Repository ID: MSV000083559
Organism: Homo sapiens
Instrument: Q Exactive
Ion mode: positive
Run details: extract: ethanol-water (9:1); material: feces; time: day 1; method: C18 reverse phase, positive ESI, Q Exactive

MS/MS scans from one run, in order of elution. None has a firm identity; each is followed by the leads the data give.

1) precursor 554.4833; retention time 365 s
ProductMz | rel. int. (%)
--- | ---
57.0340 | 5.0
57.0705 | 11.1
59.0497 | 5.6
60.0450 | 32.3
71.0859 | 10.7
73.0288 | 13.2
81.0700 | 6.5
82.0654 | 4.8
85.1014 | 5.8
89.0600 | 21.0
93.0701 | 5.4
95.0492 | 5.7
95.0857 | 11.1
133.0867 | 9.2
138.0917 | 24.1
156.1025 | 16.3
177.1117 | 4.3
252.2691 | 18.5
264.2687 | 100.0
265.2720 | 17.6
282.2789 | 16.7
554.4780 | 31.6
Fragments with one fitting formula: 156.1025 C8H14NO2+, 133.0867 C6H13O3+, 95.0857 C7H11+, 93.0701 C7H9+, 89.0600 C4H9O2+, 85.1014 C6H13+, 81.0700 C6H9+, 73.0288 C3H5O2+, 71.0859 C5H11+, 60.0450 C2H6NO+, 59.0497 C3H7O+, 57.0705 C4H9+, 57.0340 C3H5O+. Commonly read as 89.0600 (polyethylene glycol unit), though other structures fit. No formula scored well. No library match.

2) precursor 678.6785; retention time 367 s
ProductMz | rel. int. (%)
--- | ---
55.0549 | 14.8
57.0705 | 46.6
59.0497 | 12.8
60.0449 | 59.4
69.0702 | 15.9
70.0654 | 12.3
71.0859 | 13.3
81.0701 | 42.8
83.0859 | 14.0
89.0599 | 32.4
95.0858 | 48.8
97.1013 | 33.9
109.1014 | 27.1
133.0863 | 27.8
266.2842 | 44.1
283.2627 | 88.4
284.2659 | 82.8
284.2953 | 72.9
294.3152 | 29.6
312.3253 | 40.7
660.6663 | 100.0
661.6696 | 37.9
Probably Cer 44:1;O2, C44H87NO3, as [M+H]+.
Peaks:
- 55.0549 = C4H7+
- 57.0705 = C4H9+
- 59.0497 = C3H7O+
- 60.0449 = C2H6NO+
- 69.0702 = C5H9+
- 70.0654 = C4H8N+
- 71.0859 = C5H11+
- 81.0701 = C6H9+
- 83.0859 = C6H11+
- 95.0858 = C7H11+
- 97.1013 = C7H13+
- 109.1014 = C8H13+
- 266.2842 = C18H36N+
- 283.2627 = C18H35O2+
- 284.2953 = C18H38NO+
- 294.3152 = C20H40N+
- 312.3253 = C20H42NO+
- 660.6663 = C44H86NO2+ loss of H2O

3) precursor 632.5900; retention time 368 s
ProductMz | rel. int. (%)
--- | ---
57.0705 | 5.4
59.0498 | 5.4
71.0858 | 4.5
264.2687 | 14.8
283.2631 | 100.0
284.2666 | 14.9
Fragments with one fitting formula: 59.0498 C3H7O+, 57.0705 C4H9+. No formula scored well. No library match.

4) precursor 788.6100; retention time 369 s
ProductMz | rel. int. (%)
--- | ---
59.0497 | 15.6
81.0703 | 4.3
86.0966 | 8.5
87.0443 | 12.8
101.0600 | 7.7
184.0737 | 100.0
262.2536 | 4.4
Fragments with one fitting formula: 87.0443 C4H7O2+, 86.0966 C5H12N+, 59.0497 C3H7O+. No formula scored well. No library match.

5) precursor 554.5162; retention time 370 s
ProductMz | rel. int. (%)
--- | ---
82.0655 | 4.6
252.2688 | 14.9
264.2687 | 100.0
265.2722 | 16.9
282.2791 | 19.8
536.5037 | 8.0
Probably Cer 34:1;O3, C34H67NO4, as [M+H]+.
Peaks:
- 82.0655 = C5H8N+
- 252.2688 = C17H34N+
- 264.2687 = C18H34N+
- 282.2791 = C18H36NO+
- 536.5037 = C34H66NO3+ loss of H2O

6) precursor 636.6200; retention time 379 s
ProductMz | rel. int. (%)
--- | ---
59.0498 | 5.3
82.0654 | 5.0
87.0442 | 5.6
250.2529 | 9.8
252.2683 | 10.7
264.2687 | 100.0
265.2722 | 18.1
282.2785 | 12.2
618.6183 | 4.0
Fragments with one fitting formula: 87.0442 C4H7O2+, 59.0498 C3H7O+. No formula scored well. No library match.

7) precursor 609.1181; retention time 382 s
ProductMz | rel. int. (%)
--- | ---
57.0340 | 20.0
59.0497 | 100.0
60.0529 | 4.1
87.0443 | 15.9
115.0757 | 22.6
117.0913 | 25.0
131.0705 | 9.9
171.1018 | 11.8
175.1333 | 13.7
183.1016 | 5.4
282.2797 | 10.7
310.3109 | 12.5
Fragments with one fitting formula: 87.0443 C4H7O2+, 59.0497 C3H7O+, 57.0340 C3H5O+. No formula scored well. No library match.

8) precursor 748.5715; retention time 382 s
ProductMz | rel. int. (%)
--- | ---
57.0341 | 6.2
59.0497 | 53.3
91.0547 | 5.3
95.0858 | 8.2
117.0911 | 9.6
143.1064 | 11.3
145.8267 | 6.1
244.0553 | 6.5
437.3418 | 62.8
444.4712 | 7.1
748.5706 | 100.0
Composition C42H79NNaO8+; not identified further. Class: Sphingolipids. Another ion of the same compound would help confirm this.
Peaks:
- 57.0341 = C3H5O+
- 59.0497 = C3H7O+
- 91.0547 = C7H7+
- 95.0858 = C7H11+
- 117.0911 = C6H13O2+
- 143.1064 = C8H15O2+
- 748.5706 = C42H79NNaO8+ precursor

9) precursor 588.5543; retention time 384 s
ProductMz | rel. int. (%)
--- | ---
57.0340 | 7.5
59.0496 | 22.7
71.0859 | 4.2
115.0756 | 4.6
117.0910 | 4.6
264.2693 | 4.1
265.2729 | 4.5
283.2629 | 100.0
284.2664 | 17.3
Ion C35H74NO5+, likely [M+NH4]+ of C35H70O5; structure open. A better scan would help confirm this.
Peaks:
- 57.0340 = C3H5O+
- 59.0496 = C3H7O+
- 71.0859 = C5H11+
- 115.0756 = C6H11O2+
- 117.0910 = C6H13O2+
- 264.2693 = C18H34N+
- 283.2629 = C18H35O2+
Possible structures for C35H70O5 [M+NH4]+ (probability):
- 2-[2-(2-tridecoxyethoxy)ethoxy]ethyl hexadecanoate, CCCCCCCCCCCCCCCC(=O)OCCOCCOCCOCCCCCCCCCCCCC, p=0.41
- other, p=0.59

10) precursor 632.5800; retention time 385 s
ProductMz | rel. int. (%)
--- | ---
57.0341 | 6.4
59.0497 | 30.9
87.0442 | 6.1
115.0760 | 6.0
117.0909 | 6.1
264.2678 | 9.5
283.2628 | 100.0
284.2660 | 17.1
Best ion formula, uncertain: C37H78NO6+.
Peaks:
- 57.0341 = C3H5O+
- 59.0497 = C3H7O+
- 87.0442 = C4H7O2+
- 115.0760 = C6H11O2+
- 117.0909 = C6H13O2+
- 264.2678 = C18H34N+
- 283.2628 = C18H35O2+
Possible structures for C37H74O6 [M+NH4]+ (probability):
- CCCCCCCCCCCCCCCC(=O)OCCOCCOCCOCCOCCCCCCCCCCCCC, p=0.27
- other, p=0.73

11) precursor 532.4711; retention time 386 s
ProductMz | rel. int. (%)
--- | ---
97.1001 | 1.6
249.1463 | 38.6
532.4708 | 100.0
A weak lead: Cer 32:1;O2, C32H63NO3, [M+Na]+. Another ion of the same compound would help confirm this.
Peaks:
- 249.1463 = C13H22NaO3+
- 532.4708 = C32H63NNaO3+ precursor

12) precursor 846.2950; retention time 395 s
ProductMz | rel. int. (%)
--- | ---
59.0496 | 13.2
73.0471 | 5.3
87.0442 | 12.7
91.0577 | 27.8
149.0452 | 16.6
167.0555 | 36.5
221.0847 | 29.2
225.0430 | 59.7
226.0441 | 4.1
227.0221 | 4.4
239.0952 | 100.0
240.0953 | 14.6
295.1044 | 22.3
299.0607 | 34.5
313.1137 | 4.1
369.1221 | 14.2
Reads as siloxane background ion.

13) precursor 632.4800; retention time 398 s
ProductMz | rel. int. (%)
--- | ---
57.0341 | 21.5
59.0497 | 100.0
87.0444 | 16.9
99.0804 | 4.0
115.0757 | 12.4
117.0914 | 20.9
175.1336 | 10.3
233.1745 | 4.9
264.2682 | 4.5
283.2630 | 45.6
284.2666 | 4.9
Fragments with one fitting formula: 117.0914 C6H13O2+, 87.0444 C4H7O2+, 59.0497 C3H7O+, 57.0341 C3H5O+. No formula scored well. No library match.

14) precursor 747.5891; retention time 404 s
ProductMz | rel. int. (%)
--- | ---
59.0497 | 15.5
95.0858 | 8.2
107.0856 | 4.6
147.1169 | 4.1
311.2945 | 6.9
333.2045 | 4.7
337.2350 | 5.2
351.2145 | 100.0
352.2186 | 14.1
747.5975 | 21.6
Fragments with one fitting formula: 95.0858 C7H11+, 59.0497 C3H7O+. No formula scored well. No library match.

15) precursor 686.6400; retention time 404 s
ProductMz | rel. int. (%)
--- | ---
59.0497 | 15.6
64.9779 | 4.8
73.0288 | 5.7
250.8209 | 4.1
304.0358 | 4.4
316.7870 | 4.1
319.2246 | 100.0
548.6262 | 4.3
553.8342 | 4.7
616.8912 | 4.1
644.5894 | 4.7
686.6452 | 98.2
Fragments with one fitting formula: 73.0288 C3H5O2+, 59.0497 C3H7O+. No formula scored well. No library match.

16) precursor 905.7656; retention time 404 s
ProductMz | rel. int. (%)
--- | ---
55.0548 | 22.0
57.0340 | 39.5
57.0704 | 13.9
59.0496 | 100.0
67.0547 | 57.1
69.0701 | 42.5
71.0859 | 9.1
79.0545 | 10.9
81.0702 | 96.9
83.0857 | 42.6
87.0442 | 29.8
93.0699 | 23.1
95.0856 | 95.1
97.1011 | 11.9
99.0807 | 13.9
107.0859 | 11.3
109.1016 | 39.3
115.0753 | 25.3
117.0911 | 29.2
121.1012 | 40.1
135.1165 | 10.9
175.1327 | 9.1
Fragments with one fitting formula: 135.1165 C10H15+, 121.1012 C9H13+, 109.1016 C8H13+, 107.0859 C8H11+, 97.1011 C7H13+, 95.0856 C7H11+, 93.0699 C7H9+, 87.0442 C4H7O2+, 83.0857 C6H11+, 81.0702 C6H9+, 79.0545 C6H7+, 71.0859 C5H11+, 69.0701 C5H9+, 67.0547 C5H7+, 59.0496 C3H7O+, 57.0704 C4H9+, 57.0340 C3H5O+, 55.0548 C4H7+. No formula scored well. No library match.

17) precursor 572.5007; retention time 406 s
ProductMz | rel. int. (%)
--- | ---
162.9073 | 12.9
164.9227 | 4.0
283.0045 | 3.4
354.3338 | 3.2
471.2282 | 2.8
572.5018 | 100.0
Composition C35H67NNaO3+; not identified further. Another ion of the same compound would help confirm this.

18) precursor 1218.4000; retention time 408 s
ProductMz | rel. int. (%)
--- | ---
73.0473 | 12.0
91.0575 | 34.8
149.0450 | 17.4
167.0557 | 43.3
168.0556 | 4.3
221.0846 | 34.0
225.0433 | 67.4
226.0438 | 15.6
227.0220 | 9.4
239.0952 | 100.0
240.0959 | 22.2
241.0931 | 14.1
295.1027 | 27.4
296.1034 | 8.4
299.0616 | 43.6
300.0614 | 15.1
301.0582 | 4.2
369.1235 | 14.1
Reads as siloxane background ion.

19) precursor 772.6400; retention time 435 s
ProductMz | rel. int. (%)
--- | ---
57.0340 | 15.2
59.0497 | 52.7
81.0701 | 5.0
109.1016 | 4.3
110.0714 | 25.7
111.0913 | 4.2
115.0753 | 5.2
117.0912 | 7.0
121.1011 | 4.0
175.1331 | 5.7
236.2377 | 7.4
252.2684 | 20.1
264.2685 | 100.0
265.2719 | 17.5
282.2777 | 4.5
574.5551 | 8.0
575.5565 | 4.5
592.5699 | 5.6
Fragments with one fitting formula: 81.0701 C6H9+, 59.0497 C3H7O+, 57.0340 C3H5O+. No formula scored well. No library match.

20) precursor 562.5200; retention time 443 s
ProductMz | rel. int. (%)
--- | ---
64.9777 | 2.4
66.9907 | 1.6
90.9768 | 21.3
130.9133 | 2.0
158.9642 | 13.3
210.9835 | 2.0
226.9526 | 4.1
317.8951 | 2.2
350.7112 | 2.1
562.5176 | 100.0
Reads as inorganic or metal-containing ion.

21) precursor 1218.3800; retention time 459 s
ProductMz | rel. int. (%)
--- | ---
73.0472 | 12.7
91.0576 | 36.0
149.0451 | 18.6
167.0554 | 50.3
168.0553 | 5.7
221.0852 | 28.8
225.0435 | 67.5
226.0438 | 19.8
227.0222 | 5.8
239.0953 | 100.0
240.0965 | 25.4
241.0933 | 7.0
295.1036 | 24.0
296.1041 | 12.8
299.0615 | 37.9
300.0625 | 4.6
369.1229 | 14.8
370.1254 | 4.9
Reads as siloxane background ion.

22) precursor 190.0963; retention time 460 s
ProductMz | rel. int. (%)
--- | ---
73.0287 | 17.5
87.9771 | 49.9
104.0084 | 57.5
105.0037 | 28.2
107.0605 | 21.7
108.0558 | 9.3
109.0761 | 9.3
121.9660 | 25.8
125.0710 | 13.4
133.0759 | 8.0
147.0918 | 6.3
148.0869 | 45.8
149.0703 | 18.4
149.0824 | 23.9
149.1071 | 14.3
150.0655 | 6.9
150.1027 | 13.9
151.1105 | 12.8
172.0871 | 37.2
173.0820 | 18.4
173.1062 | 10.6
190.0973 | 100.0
Composition C10H12N3O+; not identified further. Possibly formed in the source.
